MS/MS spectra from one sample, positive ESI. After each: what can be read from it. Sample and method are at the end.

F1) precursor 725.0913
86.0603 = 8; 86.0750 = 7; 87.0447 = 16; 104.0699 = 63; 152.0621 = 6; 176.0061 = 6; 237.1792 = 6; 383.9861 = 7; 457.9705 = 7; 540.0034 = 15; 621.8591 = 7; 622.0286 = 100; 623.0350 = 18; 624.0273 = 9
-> Small ions: 104.0699 C4H10NO2+, 87.0447 C4H7O2+, 86.0603 C4H8NO+. Elutes at 1.6 min.

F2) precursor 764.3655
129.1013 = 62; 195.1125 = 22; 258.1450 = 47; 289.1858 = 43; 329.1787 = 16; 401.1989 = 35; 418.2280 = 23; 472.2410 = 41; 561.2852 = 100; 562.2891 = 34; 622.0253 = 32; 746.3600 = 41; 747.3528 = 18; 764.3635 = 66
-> [M+H]+ of C31H53N7O15; a weak lead is CC(=O)NC1C(O)OC(CO)C(O)C1OC(C)C(=O)NC(C)C(=O)NC(CCC(=O)NC(CCCCN)C(=O)NC(C)C(=O)NC(C)C(=O)O)C(=O)O or something close to it. Likely class: Polypeptides. Confidence 0.53. Elutes at 1.7 min.
Fragment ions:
  129.1013 = C6H13N2O+
  195.1125 = C10H15N2O2+
  289.1858 = C12H25N4O4+
  746.3600 = C31H52N7O14+ loss of H2O
  764.3635 = C31H54N7O15+ precursor
Possible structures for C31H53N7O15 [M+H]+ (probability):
  43% CC(=O)NC1C(O)OC(CO)C(O)C1OC(C)C(=O)NC(C)C(=O)NC(CCC(=O)NC(CCCCN)C(=O)NC(C)C(=O)NC(C)C(=O)O)C(=O)O
  57% other

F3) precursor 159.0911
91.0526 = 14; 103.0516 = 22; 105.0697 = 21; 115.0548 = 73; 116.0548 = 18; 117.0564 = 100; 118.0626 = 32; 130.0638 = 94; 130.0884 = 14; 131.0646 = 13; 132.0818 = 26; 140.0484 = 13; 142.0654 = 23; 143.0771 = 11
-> Best ion formula, uncertain: C10H11N2+. Possibly formed in the source. Confidence 0.70. Elutes at 1.9 min.
Fragment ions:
  105.0697 = C8H9+ loss of C2H2N2
  115.0548 = C9H7+ loss of CH4N2
  117.0564 = C8H7N+•
  130.0638 = C9H8N+ loss of CH3N
  142.0654 = C10H8N+ loss of NH3

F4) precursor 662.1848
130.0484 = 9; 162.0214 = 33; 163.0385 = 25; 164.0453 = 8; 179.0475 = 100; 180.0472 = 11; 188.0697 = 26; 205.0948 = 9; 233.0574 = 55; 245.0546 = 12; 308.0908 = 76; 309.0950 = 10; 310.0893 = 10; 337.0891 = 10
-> Likely formula C26H35N3O15S ([M+H]+, ion C26H36N3O15S+). Likely class: Carboxylic acids and derivatives. Confidence 0.86. Elutes at 1.9 min.
Fragment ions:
  162.0214 = C5H8NO3S+
  163.0385 = C9H7O3+
  164.0453 = C7H6N3O2+
  180.0472 = C9H10NOS+
  188.0697 = C11H10NO2+
  233.0574 = C8H13N2O4S+
  245.0546 = C12H9N2O4+

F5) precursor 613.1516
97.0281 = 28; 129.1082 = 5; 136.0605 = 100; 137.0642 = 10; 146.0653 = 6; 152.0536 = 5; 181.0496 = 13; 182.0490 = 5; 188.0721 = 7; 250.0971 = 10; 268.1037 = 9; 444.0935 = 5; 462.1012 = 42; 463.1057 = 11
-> Likely formula C20H25N10O11P ([M+H]+, ion C20H26N10O11P+). Likely class: Purine nucleotides. Confidence 0.94. Elutes at 1.9 min.
Fragment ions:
  97.0281 = C5H5O2+
Possible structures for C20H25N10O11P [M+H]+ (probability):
  24% Nc1nc2c(ncn2C2OC(CO)C(O)C2OP(=O)(O)OCC2OC(n3cnc4c(N)ncnc43)C(O)C2O)c(=O)[nH]1
  17% Nc1nc2c(ncn2C2OC(COP(=O)(O)OC3C(CO)OC(n4cnc5c(N)ncnc54)C3O)C(O)C2O)c(=O)[nH]1
  7% Nc1nc2c(ncn2C2OC(CO)C(OP(=O)(O)OCC3OC(n4cnc5c(N)ncnc54)C(O)C3O)C2O)c(=O)[nH]1
  3% Nc1nc2c(ncn2C2OC(COP(=O)(O)OCC3OC(n4cnc5c(N)ncnc54)C(O)C3O)C(O)C2O)c(=O)[nH]1
  49% other

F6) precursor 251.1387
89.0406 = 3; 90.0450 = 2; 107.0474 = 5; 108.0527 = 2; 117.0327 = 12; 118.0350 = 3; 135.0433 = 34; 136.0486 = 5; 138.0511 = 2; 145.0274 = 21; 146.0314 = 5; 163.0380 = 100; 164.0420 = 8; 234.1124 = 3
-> [M+H]+ of C13H18N2O3, probably Caffeoyl putrescin, NCCCCNC(=O)C=Cc1ccc(O)c(O)c1. Likely class: Cinnamic acids and derivatives. Confidence 0.88. Elutes at 2.0 min.
Fragment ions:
  117.0327 = C8H5O+
  135.0433 = C8H7O2+ (*C=Cc1ccc(O)c(O)c1)
  163.0380 = C9H7O3+ caffeoyl acylium
Possible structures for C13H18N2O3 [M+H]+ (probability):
  88% Caffeoyl putrescin, NCCCCNC(=O)C=Cc1ccc(O)c(O)c1
  12% other

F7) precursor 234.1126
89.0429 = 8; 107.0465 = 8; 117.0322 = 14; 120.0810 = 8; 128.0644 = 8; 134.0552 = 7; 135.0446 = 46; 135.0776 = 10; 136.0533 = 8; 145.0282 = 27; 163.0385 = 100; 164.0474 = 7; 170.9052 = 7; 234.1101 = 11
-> Ion formula C13H16NO3+; adduct and structure open. Likely class: Cinnamic acids and derivatives. A better scan would help confirm this. Confidence 0.98. Elutes at 2.1 min.
Fragment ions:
  117.0322 = C8H5O+
  120.0810 = C8H10N+
  135.0446 = C8H7O2+ loss of C5H9NO
  145.0282 = C9H5O2+ loss of C4H11NO
  163.0385 = C9H7O3+ loss of C4H9N
  234.1101 = C13H16NO3+ precursor

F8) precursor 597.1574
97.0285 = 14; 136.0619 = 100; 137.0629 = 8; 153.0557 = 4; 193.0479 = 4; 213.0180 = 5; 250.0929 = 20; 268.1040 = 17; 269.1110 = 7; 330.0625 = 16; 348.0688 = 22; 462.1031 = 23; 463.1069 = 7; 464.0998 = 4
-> [M+H]+ of C20H25N10O10P; a weak lead is Nc1ncnc2c1ncn2C1OC(COP(=O)(O)OC2C(CO)OC(n3cnc4c(N)ncnc43)C2O)C(O)C1O or something close to it. Likely class: Purine nucleotides. Confidence 0.52. Elutes at 2.1 min.
Fragment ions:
  97.0285 = C5H5O2+
  136.0619 = C5H6N5+
Possible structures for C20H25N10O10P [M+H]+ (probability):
  27% Nc1ncnc2c1ncn2C1OC(COP(=O)(O)OC2C(CO)OC(n3cnc4c(N)ncnc43)C2O)C(O)C1O
  18% Nc1ncnc2c1ncn2C1OC(COP(=O)(O)OC2C(O)C(CO)OC2n2cnc3c(N)ncnc32)C(O)C1O
  3% Nc1ncnc2c1ncn2C1OC(COP(=O)(O)OCC2OC(n3cnc4c(N)ncnc43)C(O)C2O)C(O)C1O
  3% Nc1ncnc2c1ncn2C1OC(CO)C(OP(=O)(O)OC2C(CO)OC(n3cnc4c(N)ncnc43)C2O)C1O
  49% other

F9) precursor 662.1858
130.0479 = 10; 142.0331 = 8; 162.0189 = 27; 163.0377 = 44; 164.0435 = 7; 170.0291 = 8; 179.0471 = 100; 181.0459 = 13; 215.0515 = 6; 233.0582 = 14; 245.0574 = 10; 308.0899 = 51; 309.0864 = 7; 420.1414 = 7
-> Likely formula C26H35N3O15S ([M+H]+, ion C26H36N3O15S+). Likely class: Carboxylic acids and derivatives. Confidence 0.85. Elutes at 2.3 min.
Fragment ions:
  170.0291 = C3H8NO7+
  181.0459 = C4H9N2O6+
  309.0864 = C17H13N2O4+

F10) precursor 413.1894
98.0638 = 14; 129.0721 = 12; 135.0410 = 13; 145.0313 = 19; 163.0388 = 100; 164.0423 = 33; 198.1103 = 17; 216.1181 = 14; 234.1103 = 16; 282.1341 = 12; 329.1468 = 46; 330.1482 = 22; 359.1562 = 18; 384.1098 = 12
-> Likely formula C19H28N2O8 ([M+H]+, ion C19H29N2O8+). A better scan would help confirm this. Confidence 0.87. Elutes at 2.5 min.
Fragment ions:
  163.0388 = C9H7O3+
  282.1341 = C14H20NO5+
  359.1562 = C16H25NO8+•
Possible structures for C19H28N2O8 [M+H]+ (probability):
  13% O=C(C=Cc1ccc(O)c(O)c1)NCCCCNCC(=O)C(O)C(O)C(O)CO (in silico)
  87% other

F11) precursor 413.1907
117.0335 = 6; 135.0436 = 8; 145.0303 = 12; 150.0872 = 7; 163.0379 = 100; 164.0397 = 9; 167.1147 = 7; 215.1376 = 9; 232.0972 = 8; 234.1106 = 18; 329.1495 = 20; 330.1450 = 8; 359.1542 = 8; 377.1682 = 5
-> Likely formula C19H28N2O8 ([M+H]+, ion C19H29N2O8+). Confidence 0.89. Elutes at 2.5 min.
Fragment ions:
  117.0335 = C8H5O+
  135.0436 = C8H7O2+
  163.0379 = C9H7O3+
  215.1376 = C10H19N2O3+
  232.0972 = C13H14NO3+
  234.1106 = C13H16NO3+
  329.1495 = C18H21N2O4+ loss of CH8O4
  377.1682 = C19H25N2O6+ loss of 2 H2O
Possible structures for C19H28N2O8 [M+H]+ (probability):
  17% O=C(C=Cc1ccc(O)c(O)c1)NCCCCNCC(=O)C(O)C(O)C(O)CO (in silico)
  83% other

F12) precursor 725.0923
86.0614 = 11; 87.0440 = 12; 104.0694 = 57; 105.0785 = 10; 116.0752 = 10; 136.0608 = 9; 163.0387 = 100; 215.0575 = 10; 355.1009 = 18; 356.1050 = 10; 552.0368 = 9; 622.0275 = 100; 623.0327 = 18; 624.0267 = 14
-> Small ions: 104.0694 C4H10NO2+, 87.0440 C4H7O2+. Elutes at 2.5 min.

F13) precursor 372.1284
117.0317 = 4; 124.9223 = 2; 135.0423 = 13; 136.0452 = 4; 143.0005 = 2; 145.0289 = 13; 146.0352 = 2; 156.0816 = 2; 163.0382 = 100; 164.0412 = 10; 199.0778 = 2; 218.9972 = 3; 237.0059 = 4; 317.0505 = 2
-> Ion formula C16H22NO9+; adduct and structure open. A better scan would help confirm this. Confidence 0.97. Elutes at 2.6 min.
Fragment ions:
  145.0289 = C9H5O2+
  163.0382 = C9H7O3+
Possible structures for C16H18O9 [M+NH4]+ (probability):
  10% Chlorogenic Acid, O=C(C=Cc1ccc(O)c(O)c1)OC1CC(O)(C(=O)O)CC(O)C1O
  5% O=COC1(O)CC(O)C(O)C(OC(=O)C=Cc2ccc(O)c(O)c2)C1
  5% O=C(C=Cc1ccc(O)c(O)c1)OC1CC(O)CC(O)(C(=O)O)C1O
  4% O=C(C=Cc1cc(O)cc(O)c1)OC1CC(O)(C(=O)O)CC(O)C1O
  3% Cryptochlorogenic acid, O=C(C=Cc1ccc(O)c(O)c1)OC1C(O)CC(O)(C(=O)O)CC1O
  73% other

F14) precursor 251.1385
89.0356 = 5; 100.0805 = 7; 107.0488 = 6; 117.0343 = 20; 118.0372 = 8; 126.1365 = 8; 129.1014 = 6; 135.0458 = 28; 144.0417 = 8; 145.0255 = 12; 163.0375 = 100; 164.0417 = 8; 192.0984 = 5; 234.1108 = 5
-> Best ion formula, uncertain: C13H19N2O3+. Another ion of the same compound would help confirm this. Confidence 0.71. Elutes at 2.6 min.
Fragment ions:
  107.0488 = C7H7O+
  117.0343 = C8H5O+
  129.1014 = C6H13N2O+
  163.0375 = C9H7O3+ loss of C4H12N2
  234.1108 = C13H16NO3+ loss of NH3

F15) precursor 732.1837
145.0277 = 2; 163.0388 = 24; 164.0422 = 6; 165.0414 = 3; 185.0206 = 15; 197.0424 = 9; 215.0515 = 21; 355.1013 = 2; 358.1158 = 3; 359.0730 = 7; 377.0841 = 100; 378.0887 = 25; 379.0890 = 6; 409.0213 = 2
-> Ion formula C32H36NaO18+; adduct and structure open. The selected precursor is its M+1 isotope peak. Confidence 0.98. Elutes at 2.7 min.

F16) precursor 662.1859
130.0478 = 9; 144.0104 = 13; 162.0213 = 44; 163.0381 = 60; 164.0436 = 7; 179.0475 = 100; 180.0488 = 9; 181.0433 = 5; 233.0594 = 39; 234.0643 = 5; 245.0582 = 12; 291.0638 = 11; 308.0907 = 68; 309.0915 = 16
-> Likely formula C26H35N3O15S ([M+H]+, ion C26H36N3O15S+). Likely class: Carboxylic acids and derivatives. Confidence 0.89. Elutes at 2.7 min.
Fragment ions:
  144.0104 = C5H6NO2S+
  162.0213 = C5H8NO3S+
  163.0381 = C9H7O3+
  181.0433 = C8H9N2OS+

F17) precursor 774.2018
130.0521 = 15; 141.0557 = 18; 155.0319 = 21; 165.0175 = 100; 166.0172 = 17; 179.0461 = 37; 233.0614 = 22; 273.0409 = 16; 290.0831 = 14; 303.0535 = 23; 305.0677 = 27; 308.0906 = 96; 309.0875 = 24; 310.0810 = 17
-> Likely formula C31H39N3O18S ([M+H]+, ion C31H40N3O18S+). Likely class: Carboxylic acids and derivatives. A better scan would help confirm this. Confidence 0.86. Elutes at 2.8 min.
Fragment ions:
  130.0521 = C8H6N2+•
  155.0319 = C5H5N3O3+•
  165.0175 = C8H5O4+
  166.0172 = C4H8NO4S+
  179.0461 = C8H7N2O3+
  305.0677 = C12H17O7S+
  310.0810 = C16H12N3O4+

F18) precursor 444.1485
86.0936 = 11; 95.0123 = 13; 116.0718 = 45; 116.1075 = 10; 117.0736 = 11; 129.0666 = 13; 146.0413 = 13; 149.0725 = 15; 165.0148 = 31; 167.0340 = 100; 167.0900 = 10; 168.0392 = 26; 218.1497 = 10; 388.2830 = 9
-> Small ions: 116.1075 C6H14NO+, 95.0123 C5H3O2+. Elutes at 2.9 min.

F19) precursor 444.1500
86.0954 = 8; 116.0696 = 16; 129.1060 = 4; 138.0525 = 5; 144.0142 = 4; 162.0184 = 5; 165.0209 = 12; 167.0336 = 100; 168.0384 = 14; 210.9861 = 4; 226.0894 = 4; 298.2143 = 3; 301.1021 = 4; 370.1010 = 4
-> Small ions: 116.0696 C5H10NO2+, 86.0954 C5H12N+. Elutes at 2.9 min.

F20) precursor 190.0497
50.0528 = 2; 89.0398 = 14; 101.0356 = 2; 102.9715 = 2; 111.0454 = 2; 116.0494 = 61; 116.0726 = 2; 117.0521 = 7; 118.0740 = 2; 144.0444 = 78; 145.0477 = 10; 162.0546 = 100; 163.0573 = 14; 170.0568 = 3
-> [M+H]+ of C10H7NO3, probably Kynurenic acid, O=C(O)c1cc(=O)c2ccccc2[nH]1. Likely class: Quinolines and derivatives. A better scan would help confirm this. Confidence 0.83. Elutes at 3.5 min.
Fragment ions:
  116.0494 = C8H6N+ loss of C2H2O3
  144.0444 = C9H6NO+ loss of CH2O2
  162.0546 = C9H8NO2+ loss of CO
Possible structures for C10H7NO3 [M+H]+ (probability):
  83% Kynurenic acid, O=C(O)c1cc(=O)c2ccccc2[nH]1
  17% other

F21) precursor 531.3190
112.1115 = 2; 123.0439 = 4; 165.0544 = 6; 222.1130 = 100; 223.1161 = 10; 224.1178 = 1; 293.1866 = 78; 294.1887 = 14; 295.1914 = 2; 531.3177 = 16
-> [M+H]+ of C28H42N4O6, probably Kukoamine A, O=C(CCc1ccc(O)c(O)c1)NCCCNCCCCNCCCNC(=O)CCc1ccc(O)c(O)c1. Likely class: Phenols. Confidence 0.80. Elutes at 3.8 min.
Fragment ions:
  123.0439 = C7H7O2+ (*Cc1ccc(O)c(O)c1)
  165.0544 = C9H9O3+ (*C(=O)CCc1ccc(O)c(O)c1)
  222.1130 = C12H16NO3+ (*CCCNC(=O)CCc1ccc(O)c(O)c1)
  293.1866 = C16H25N2O3+ (*CCCCNCCCNC(=O)CCc1ccc(O)c(O)c1)
  531.3177 = C28H43N4O6+ precursor
Possible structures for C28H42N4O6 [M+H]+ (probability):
  80% Kukoamine A, O=C(CCc1ccc(O)c(O)c1)NCCCNCCCCNCCCNC(=O)CCc1ccc(O)c(O)c1
  14% Kukoamine B, NCCCN(CCCCNCCCNC(=O)CCc1ccc(O)c(O)c1)C(=O)CCc1ccc(O)c(O)c1
  6% other

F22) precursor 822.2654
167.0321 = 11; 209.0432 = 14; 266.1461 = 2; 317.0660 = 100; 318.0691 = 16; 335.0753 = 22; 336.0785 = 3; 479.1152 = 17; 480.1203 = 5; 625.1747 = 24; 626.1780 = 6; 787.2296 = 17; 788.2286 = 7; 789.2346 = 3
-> Best ion formula, uncertain: C34H48NO22+. Another ion of the same compound would help confirm this. Confidence 0.74. Elutes at 3.8 min.
Fragment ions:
  209.0432 = C10H9O5+
  317.0660 = C16H13O7+
  335.0753 = C16H15O8+
  479.1152 = C22H23O12+
  625.1747 = C28H33O16+
  787.2296 = C34H43O21+ loss of H2O + NH3
  788.2286 = C33H42NO21+ loss of CH6O

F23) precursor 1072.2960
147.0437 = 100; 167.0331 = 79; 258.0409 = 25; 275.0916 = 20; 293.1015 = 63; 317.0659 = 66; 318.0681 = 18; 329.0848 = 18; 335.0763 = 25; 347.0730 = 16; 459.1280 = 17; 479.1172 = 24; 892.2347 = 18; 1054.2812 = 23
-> Precursor loses H2O to 1054.2812, C6H12O6 to 892.2347. Elutes at 4.2 min.

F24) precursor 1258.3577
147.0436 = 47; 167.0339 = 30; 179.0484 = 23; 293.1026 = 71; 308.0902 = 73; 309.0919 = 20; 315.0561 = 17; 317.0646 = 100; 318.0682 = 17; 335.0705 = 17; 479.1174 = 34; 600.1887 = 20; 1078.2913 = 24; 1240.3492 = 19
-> Precursor loses H2O to 1240.3492, C6H12O6 to 1078.2913. Elutes at 4.2 min.

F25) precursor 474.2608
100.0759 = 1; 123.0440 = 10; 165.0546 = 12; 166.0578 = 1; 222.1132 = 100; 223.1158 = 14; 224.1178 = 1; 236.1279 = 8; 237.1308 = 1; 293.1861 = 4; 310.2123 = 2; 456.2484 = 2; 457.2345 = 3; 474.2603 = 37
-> [M+H]+ of C25H35N3O6, probably Di-dihydrocaffeoyl spermidine, O=C(CCc1ccc(O)c(O)c1)NCCCCNCCCNC(=O)CCc1ccc(O)c(O)c1. Likely class: Phenols. Confidence 0.81. Elutes at 4.2 min.
Fragment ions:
  123.0440 = C7H7O2+ (*Cc1ccc(O)c(O)c1)
  165.0546 = C9H9O3+ (*C(=O)CCc1ccc(O)c(O)c1)
  222.1132 = C12H16NO3+ (*CCCNC(=O)CCc1ccc(O)c(O)c1)
  236.1279 = C13H18NO3+ (*CCCCNC(=O)CCc1ccc(O)c(O)c1)
  474.2603 = C25H36N3O6+ precursor
Possible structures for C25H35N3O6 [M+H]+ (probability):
  81% Di-dihydrocaffeoyl spermidine, O=C(CCc1ccc(O)c(O)c1)NCCCCNCCCNC(=O)CCc1ccc(O)c(O)c1
  6% NCCCCN(CCCNC(=O)CCc1ccc(O)c(O)c1)C(=O)CCc1ccc(O)c(O)c1
  3% NCCCNCCCCN(C(=O)CCc1ccc(O)c(O)c1)C(=O)CCc1ccc(O)c(O)c1
  3% NCCCN(CCCCNC(=O)CCc1ccc(O)c(O)c1)C(=O)CCc1ccc(O)c(O)c1
  7% other

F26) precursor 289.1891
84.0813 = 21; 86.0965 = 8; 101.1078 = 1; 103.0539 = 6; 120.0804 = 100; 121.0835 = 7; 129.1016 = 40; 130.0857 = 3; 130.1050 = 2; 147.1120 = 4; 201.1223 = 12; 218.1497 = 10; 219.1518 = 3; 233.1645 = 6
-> Formula candidates: C17H25N2O2+, score 0.14. Small ions: 120.0804 C8H10N+, 103.0539 C8H7+, 86.0965 C5H12N+, 84.0813 C5H10N+. Commonly read as 120.0804 (phenylalanine immonium), 84.0813 (lysine or pipecolate immonium), though other structures fit. Elutes at 4.2 min.

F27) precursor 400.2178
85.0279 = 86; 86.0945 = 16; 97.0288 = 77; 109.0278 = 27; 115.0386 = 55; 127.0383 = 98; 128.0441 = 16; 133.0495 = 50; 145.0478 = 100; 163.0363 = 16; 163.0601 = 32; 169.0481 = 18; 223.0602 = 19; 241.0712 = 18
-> Likely formula C16H30O10 ([M+NH4]+, ion C16H34NO10+). Likely class: Fatty Acyls. Confidence 0.94. Elutes at 4.3 min.
Fragment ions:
  85.0279 = C4H5O2+
  97.0288 = C5H5O2+
  109.0278 = C6H5O2+
  115.0386 = C5H7O3+
  127.0383 = C6H7O3+
  133.0495 = C5H9O4+
  163.0601 = C6H11O5+
  169.0481 = C8H9O4+
Possible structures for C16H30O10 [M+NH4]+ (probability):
  13% CC(C)CCOC1OC(COC2OCC(O)C(O)C2O)C(O)C(O)C1O
  7% CCCCCOC1OC(COC2OCC(O)C(O)C2O)C(O)C(O)C1O (in silico)
  80% other

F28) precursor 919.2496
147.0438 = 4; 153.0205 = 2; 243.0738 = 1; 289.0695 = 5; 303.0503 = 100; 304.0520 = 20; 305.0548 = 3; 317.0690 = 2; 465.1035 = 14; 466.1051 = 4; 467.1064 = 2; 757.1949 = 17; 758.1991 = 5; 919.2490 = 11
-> [M]+ of C42H47O23; a weak lead is Delphinidin-3-coumaroyl rutinoside-5-glucoside, CC1OC(OCC2OC(Oc3cc4c(OC5OC(CO)C(O)C(O)C5O)cc(O)cc4[o+]c3-c3cc(O)c(O)c(O)c3)C(O)C(O)C2O)C(O)C(O)C1OC(=O)C=Cc1ccc(O)cc1 or something close to it. Likely class: Flavonoids. Confidence 0.53. Elutes at 4.4 min.
Fragment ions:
  147.0438 = C9H7O2+
  289.0695 = C15H13O6+
  303.0503 = C15H11O7+
  465.1035 = C21H21O12+
  757.1949 = C36H37O18+
  919.2490 = C42H47O23+ precursor
Possible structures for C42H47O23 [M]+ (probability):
  53% Delphinidin-3-coumaroyl rutinoside-5-glucoside, CC1OC(OCC2OC(Oc3cc4c(OC5OC(CO)C(O)C(O)C5O)cc(O)cc4[o+]c3-c3cc(O)c(O)c(O)c3)C(O)C(O)C2O)C(O)C(O)C1OC(=O)C=Cc1ccc(O)cc1
  4% CC1OC(OCC2OC(Oc3cc4c(OC5OC(CO)C(O)C(O)C5O)cc(O)cc4[o+]c3-c3cc(O)c(O)c(O)c3)C(O)C(O)C2O)C(O)C(OC(=O)C=Cc2ccc(O)cc2)C1O
  43% other

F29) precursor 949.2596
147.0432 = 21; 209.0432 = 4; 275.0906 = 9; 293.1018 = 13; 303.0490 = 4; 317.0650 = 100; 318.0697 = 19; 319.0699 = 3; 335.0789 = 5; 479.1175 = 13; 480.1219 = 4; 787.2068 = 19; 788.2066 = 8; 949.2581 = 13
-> [M]+ of C43H49O24; a weak lead is COc1cc(-c2[o+]c3cc(O)cc(OC4OC(CO)C(O)C(O)C4O)c3cc2OC2OC(COC3OC(C)C(OC(=O)C=Cc4ccc(O)c(O)c4)C(O)C3O)C(O)C(O)C2O)cc(O)c1O or something close to it. Likely class: Flavonoids. Confidence 0.53. Elutes at 4.4 min.
Fragment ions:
  147.0432 = C9H7O2+
  209.0432 = C10H9O5+
  275.0906 = C15H15O5+
  293.1018 = C15H17O6+
  303.0490 = C15H11O7+
  317.0650 = C16H13O7+
  335.0789 = C9H19O13+
  479.1175 = C22H23O12+
  787.2068 = C37H39O19+
  949.2581 = C43H49O24+ precursor
Possible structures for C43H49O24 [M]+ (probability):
  38% COc1cc(-c2[o+]c3cc(O)cc(OC4OC(CO)C(O)C(O)C4O)c3cc2OC2OC(COC3OC(C)C(OC(=O)C=Cc4ccc(O)c(O)c4)C(O)C3O)C(O)C(O)C2O)cc(O)c1O
  6% COc1cc(-c2[o+]c3cc(O)cc(OC4OC(CO)C(O)C(O)C4O)c3cc2OC2OC(COC3OC(C)C(O)C(O)C3O)C(O)C(OC(=O)C=Cc3ccc(O)c(O)c3)C2O)cc(O)c1O
  56% other

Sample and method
Source: Solanum tuberosum
Acquired on: maXis Impact
This injection: method: C18 reversed-phase, positive polarity, maXis Impact; material: potato tuber; treatment: Steamed; flesh color: Purple; strain: Purple Majesty
Title: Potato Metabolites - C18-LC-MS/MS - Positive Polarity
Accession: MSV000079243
